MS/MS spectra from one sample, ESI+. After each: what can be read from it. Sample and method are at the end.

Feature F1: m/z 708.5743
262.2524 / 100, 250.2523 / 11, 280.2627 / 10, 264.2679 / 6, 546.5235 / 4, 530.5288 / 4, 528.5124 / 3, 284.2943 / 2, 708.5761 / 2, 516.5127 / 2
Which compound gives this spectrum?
Likely the lipid HexCer 36:2;O2 (C42H79NO8, [M+H-H2O]+). Confidence 0.76. Retention 2609 s.

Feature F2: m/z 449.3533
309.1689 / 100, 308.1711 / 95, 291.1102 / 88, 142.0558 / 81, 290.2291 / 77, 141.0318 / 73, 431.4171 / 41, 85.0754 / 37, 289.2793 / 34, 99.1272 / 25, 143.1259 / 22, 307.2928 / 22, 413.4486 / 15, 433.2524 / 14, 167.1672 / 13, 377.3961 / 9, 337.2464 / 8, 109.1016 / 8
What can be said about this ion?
Fragments with one fitting formula: 109.1016 C8H13+, 85.0754 C4H9N2+. Formula: undetermined. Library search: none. Retention 2606 s.

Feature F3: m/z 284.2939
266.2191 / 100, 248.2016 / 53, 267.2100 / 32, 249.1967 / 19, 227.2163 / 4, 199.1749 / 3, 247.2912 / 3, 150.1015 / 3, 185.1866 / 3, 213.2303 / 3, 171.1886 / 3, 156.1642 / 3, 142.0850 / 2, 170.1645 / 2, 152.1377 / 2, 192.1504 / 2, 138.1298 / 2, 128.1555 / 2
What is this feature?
Tentative composition C18H38NO+. This scan alone may not settle the call. Some main peaks are unassigned, so the spectrum may be mixed. Retention 2608 s.

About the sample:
Organism or sample type: Mus musculus
MS platform: LTQ Orbitrap Velos
Sample metadata: extract: MPLEx chloroform/methanol, lipid phase; strain: C57BL/6J; time: 2 days; material: brain cortex; method: LC-MS/MS lipidomics, positive mode, C18 150 mm; treatment: West Nile virus E218A mutant
Data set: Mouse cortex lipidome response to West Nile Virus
